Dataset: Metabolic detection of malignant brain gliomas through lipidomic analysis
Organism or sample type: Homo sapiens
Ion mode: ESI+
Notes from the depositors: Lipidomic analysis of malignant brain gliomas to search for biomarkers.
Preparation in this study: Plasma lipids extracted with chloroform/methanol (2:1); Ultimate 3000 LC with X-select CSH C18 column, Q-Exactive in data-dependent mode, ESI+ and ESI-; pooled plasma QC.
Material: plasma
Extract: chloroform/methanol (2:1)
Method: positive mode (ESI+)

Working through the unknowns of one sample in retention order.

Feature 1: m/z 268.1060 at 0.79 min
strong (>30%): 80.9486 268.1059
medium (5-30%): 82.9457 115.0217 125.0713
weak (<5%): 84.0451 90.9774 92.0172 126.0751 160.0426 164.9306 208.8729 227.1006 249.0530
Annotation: The ion is C13H15N3NaO2+. This ion alone may not settle the call.

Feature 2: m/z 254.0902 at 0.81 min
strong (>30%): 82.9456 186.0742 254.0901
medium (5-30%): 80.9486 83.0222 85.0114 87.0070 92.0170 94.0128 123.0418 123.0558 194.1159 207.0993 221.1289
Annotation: Tentative composition C12H13N3NaO2+. This ion alone may not settle the call. Some main peaks are unassigned, so the spectrum may be mixed.

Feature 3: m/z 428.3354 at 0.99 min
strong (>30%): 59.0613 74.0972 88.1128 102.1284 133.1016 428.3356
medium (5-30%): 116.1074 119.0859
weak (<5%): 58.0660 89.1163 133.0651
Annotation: Tentatively CCCCCCCCCCCCN(CCOCCO)CCOCCOCCO or a related isomer (C22H47NO5, [M+Na]+). This ion alone may not settle the call.
Peaks:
74.0972 C4H12N+
88.1128 C5H14N+
102.1284 C6H16N+
116.1074 C6H14NO+
119.0859 C9H11+
133.1016 C10H13+
428.3356 C22H47NNaO5+ (precursor)

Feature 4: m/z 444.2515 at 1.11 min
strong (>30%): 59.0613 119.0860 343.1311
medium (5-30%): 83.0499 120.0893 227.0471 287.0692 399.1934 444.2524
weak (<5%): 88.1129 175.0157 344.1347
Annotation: Small ions: 119.0860 C9H11+, 83.0499 C5H7O+, 59.0613 C2H7N2+.

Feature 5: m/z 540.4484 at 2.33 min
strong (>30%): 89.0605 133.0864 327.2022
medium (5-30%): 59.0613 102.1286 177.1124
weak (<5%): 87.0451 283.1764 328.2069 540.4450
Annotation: Tentatively CCCCCCCCCCCCCCOCCOCCOCCOCCOCCOCCOCCO or a related isomer (C28H58O8, [M+NH4]+). Class: Organooxygen compounds.
Peaks:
283.1764 C12H27O7+
327.2022 C14H31O8+
540.4450 C28H62NO8+ (precursor)
Candidates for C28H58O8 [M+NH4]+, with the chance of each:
CCCCCCCCCCCCCCOCCOCCOCCOCCOCCOCCOCCO 0.60
other 0.40

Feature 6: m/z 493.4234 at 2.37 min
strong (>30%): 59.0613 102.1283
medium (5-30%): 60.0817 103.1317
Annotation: Small ions: 102.1283 C6H16N+, 60.0817 C3H10N+, 59.0613 C2H7N2+.

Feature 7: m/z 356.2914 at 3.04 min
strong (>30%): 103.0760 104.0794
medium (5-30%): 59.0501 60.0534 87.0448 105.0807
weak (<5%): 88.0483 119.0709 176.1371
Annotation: Small ions: 103.0760 C5H11O2+, 87.0448 C4H7O2+.

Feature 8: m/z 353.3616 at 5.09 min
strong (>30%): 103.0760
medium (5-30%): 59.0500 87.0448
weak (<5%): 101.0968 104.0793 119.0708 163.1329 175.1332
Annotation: Tentative composition C23H46NO+. What was isolated is the M+1 isotope of that ion.

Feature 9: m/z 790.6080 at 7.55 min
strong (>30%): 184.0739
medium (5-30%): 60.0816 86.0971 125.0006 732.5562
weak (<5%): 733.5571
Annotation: Small ions: 86.0971 C5H12N+, 60.0816 C3H10N+.
